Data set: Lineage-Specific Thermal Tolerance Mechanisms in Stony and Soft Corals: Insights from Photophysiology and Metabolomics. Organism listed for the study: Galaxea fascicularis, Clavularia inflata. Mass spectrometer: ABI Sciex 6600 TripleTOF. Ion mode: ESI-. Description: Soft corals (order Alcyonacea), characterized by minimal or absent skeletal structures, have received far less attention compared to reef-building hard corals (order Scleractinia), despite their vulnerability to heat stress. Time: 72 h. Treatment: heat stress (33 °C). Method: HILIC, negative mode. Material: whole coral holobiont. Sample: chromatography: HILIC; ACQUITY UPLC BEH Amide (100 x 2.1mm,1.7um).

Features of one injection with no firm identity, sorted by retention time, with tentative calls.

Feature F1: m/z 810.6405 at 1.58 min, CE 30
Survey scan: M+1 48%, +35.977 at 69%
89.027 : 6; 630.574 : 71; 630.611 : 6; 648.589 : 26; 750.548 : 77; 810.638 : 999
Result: Best ion formula, uncertain: C47H88NO9-.
Peak formulas, by exact mass: 810.638: C47H88NO9- precursor; 648.589: C41H78NO4-

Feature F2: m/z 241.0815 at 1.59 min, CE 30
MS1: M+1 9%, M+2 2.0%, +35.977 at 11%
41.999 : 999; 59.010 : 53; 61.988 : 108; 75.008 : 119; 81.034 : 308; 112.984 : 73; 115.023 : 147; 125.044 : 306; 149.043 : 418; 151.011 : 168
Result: Composition C10H13N2O5-; not identified further. This scan alone may not settle the call.
Peak formulas, by exact mass: 149.043: C5H9O5- loss of C5H4N2; 125.044: C3H9O5-; 81.034: C5H5O-; 75.008: C2H3O3-; 41.999: CNO-

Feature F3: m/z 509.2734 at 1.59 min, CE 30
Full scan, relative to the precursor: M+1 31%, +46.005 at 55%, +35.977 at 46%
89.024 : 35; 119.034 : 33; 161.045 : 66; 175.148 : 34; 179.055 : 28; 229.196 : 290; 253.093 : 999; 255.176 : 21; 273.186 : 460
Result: Likely the lipid MGMG 18:5 (C27H42O9, [M-H]-).
Peak formulas, by exact mass: 273.186: C18H25O2-; 253.093: C9H17O8-; 229.196: C17H25-; 161.045: C6H9O5-

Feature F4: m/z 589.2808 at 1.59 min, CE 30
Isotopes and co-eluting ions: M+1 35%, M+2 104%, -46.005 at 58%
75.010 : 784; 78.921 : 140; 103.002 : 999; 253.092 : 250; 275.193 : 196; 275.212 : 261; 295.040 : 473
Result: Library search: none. Tentative formulas, best first: C28H46O11P- (92% of fragment height). Small ions: 103.002 C3H3O4-, 75.010 C2H3O3-.

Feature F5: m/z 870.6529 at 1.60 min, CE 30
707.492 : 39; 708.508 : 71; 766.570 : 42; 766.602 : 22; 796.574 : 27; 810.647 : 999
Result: Likely the lipid HexCer 41:2;O3 (C47H89NO9, [M+CH3COO]-).
Peak formulas, by exact mass: 810.647: C47H88NO9- loss of C2H4O2

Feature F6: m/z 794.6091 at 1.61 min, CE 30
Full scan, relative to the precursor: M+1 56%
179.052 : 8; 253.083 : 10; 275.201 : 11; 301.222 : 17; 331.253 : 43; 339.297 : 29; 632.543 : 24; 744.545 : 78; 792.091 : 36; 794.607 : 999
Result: A weak lead: HexCer 40:3;O3, C46H85NO9, [M-H]-. This scan alone may not settle the call.
Peak formulas, by exact mass: 794.607: C46H84NO9- precursor; 275.201: C18H27O2-; 179.052: C13H7O-

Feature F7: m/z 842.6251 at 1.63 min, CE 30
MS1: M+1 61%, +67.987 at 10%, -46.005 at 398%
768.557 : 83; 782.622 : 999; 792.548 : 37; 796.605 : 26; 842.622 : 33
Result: Best ion formula, uncertain: C47H88NO11-. This scan alone may not settle the call.
Peak formulas, by exact mass: 782.622: C45H84NO9- loss of C2H4O2; 768.557: C43H78NO10- loss of C4H10O

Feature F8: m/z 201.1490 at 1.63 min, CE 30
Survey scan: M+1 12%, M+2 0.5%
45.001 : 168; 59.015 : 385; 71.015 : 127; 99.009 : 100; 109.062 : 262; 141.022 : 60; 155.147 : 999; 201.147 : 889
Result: Best ion formula, uncertain: C11H21O3-.

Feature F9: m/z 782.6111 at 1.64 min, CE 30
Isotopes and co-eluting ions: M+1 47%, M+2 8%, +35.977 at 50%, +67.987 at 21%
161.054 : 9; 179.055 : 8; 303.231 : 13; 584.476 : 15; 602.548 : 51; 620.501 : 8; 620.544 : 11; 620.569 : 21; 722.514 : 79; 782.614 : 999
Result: Best ion formula, uncertain: C45H84NO9-. This scan alone may not settle the call.
Peak formulas, by exact mass: 782.614: C45H84NO9- precursor; 620.569: C43H74NO-; 602.548: C39H72NO3-; 303.231: C20H31O2-; 179.055: C6H11O6-

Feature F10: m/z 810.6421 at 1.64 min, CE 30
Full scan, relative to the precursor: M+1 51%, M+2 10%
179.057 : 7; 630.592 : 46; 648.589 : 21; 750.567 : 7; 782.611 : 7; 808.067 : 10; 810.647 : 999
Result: Likely the lipid HexCer 41:2;O3 (C47H89NO9, [M-H]-). This scan alone may not settle the call.
Peak formulas, by exact mass: 810.647: C47H88NO9- precursor; 782.611: C45H84NO9- loss of C2H4; 648.589: C41H78NO4-; 630.592: C45H76N-; 179.057: C6H11O6-

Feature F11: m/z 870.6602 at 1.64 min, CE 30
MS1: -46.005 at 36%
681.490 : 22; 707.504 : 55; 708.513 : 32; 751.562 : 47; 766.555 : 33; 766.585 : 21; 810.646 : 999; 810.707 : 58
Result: Best ion formula, uncertain: C49H92NO11-.
Peak formulas, by exact mass: 810.646: C47H88NO9- loss of C2H4O2

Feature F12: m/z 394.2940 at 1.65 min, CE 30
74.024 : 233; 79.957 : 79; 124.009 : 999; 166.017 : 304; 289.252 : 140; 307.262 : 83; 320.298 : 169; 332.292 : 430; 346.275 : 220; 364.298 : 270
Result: Best ion formula, uncertain: C23H40NO4-. This scan alone may not settle the call. The spectrum may be mixed.

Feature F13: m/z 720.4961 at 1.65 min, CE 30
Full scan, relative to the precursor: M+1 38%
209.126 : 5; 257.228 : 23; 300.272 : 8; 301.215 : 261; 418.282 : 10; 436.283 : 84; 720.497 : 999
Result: A weak lead: PE O-36:6, C41H72NO7P, [M-H]-.
Peak formulas, by exact mass: 720.497: C41H71NO7P- precursor; 436.283: C21H43NO6P-; 301.215: C20H29O2-; 257.228: C19H29-

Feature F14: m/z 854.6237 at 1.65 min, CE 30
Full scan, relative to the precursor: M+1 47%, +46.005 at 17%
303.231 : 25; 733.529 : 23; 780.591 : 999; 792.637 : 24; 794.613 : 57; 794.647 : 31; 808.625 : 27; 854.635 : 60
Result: C48H89NO9P-; most likely C46H86NO7P as [M+CH3COO]-. No structure assigned. Likely class: Glycerophospholipids.

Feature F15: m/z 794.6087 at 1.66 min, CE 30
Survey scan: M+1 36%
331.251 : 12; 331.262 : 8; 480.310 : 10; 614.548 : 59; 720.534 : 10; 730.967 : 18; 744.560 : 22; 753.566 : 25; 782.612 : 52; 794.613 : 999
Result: Likely the lipid HexCer 40:3;O3 (C46H85NO9, [M-H]-).
Peak formulas, by exact mass: 794.613: C46H84NO9- precursor; 720.534: C42H74NO8- loss of C4H10O; 614.548: C40H72NO3-; 331.262: C22H35O2-

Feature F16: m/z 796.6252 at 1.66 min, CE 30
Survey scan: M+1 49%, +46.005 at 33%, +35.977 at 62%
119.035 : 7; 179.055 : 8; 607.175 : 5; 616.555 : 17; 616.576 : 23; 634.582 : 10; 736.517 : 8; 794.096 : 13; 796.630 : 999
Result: C46H86NO9-; most likely C46H87NO9 as [M-H]-. No structure assigned. Likely class: Sphingolipids. This scan alone may not settle the call.
Peak formulas, by exact mass: 796.630: C46H86NO9- precursor; 634.582: C40H76NO4-; 616.576: C44H74N-; 616.555: C36H74NO6-; 179.055: C6H11O6-; 119.035: C4H7O4-

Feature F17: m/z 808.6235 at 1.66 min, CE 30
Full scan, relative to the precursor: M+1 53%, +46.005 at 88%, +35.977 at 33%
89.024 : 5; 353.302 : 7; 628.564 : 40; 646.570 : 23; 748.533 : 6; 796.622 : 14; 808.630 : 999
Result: C47H86NO9-; most likely C47H87NO9 as [M-H]-. No structure assigned. Likely class: Sphingolipids. This scan alone may not settle the call.
Peak formulas, by exact mass: 808.630: C47H86NO9- precursor; 628.564: C41H74NO3-; 353.302: C22H41O3-; 89.024: C3H5O3-

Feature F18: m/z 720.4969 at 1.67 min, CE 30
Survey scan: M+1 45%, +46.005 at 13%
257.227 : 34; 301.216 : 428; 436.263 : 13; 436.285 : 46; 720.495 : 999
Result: A weak lead: PE O-36:6, C41H72NO7P, [M-H]-.
Peak formulas, by exact mass: 720.495: C41H71NO7P- precursor; 436.285: C21H43NO6P-; 301.216: C20H29O2-; 257.227: C19H29-

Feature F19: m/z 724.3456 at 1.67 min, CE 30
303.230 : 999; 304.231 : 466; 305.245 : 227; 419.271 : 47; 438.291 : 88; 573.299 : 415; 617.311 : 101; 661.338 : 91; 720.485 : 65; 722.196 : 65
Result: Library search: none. Tentative formulas, best first: C43H50NO9- (89% of fragment height). The spectrum may be mixed.

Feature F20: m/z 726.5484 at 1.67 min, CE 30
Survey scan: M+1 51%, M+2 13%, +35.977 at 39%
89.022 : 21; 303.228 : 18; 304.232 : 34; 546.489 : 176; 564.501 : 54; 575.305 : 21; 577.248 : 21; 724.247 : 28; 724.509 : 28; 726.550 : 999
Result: C41H76NO9-; most likely C41H77NO9 as [M-H]-. No structure assigned. Likely class: Sphingolipids. This scan alone may not settle the call.
Peak formulas, by exact mass: 726.550: C41H76NO9- precursor; 564.501: C35H66NO4-; 546.489: C35H64NO3-

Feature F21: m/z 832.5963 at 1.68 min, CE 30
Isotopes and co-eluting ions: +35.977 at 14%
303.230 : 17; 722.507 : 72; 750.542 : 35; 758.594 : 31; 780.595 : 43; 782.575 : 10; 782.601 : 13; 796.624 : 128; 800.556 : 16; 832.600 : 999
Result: Likely the lipid HexCer 40:2;O3 (C46H87NO9, [M+Cl]-). This ion alone may not settle the call.
Peak formulas, by exact mass: 832.600: C46H87ClNO9- precursor; 796.624: C46H86NO9- loss of HCl; 782.575: C45H81ClNO7- loss of CH6O2; 750.542: C44H77ClNO6- loss of C2H10O3; 303.230: C20H31O2-

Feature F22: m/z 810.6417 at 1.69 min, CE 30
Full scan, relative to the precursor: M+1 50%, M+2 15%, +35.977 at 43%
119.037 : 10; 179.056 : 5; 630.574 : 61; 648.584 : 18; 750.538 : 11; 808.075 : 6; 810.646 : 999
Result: Likely the lipid HexCer 41:2;O3 (C47H89NO9, [M-H]-).
Peak formulas, by exact mass: 810.646: C47H88NO9- precursor; 179.056: C6H11O6-

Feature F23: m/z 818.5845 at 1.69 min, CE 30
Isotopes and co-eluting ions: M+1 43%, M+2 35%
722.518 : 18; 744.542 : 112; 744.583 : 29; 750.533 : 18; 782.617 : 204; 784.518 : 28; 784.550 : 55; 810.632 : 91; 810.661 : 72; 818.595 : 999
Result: Best ion formula, uncertain: C45H85ClNO9-. This ion alone may not settle the call.

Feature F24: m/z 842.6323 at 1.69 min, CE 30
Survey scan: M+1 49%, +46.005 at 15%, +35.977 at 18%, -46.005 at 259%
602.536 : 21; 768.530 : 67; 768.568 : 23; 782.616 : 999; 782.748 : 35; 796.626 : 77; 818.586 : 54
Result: Best ion formula, uncertain: C47H88NO11-. This scan alone may not settle the call.
Peak formulas, by exact mass: 796.626: C46H86NO9- loss of CH2O2; 782.616: C45H84NO9- loss of C2H4O2

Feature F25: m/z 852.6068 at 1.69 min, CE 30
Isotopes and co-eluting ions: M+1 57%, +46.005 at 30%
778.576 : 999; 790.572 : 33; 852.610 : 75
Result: Likely the lipid PC O-38:5 (C46H84NO7P, [M+CH3COO]-).

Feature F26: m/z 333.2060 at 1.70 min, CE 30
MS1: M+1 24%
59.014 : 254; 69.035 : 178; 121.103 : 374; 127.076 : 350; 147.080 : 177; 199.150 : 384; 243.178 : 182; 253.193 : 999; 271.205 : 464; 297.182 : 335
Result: Composition C20H29O4-; not identified further.
Peak formulas, by exact mass: 297.182: C20H25O2- loss of 2 H2O; 271.205: C19H27O- loss of CH2O3; 243.178: C17H23O- loss of C3H6O3; 199.150: C15H19-; 147.080: C10H11O-; 127.076: C7H11O2-; 121.103: C9H13-; 69.035: C4H5O-; 59.014: C2H3O2-

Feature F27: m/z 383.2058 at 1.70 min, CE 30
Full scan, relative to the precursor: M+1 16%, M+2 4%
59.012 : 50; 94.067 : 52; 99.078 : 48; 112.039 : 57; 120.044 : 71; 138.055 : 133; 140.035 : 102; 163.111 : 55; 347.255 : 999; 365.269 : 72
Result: Best ion formula, uncertain: C20H31O7-. This ion alone may not settle the call. Some main peaks are unassigned, so the spectrum may be mixed.

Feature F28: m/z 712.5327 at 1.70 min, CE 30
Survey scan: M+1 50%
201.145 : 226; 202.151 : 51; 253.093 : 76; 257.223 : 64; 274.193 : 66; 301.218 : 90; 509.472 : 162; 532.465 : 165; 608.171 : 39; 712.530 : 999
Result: Best ion formula, uncertain: C40H74NO9-. This scan alone may not settle the call.

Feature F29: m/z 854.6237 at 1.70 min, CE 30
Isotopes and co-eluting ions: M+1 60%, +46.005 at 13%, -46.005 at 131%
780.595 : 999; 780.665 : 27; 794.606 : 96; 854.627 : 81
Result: Composition C48H89NO9P-; not identified further.

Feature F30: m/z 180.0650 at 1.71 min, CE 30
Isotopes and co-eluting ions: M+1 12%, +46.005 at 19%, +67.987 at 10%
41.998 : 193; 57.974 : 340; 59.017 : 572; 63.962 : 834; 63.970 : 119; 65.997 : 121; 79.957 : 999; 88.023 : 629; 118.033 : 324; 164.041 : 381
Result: Best ion formula, uncertain: C9H10NO3-. This scan alone may not settle the call. Some main peaks are unassigned, so the spectrum may be mixed.
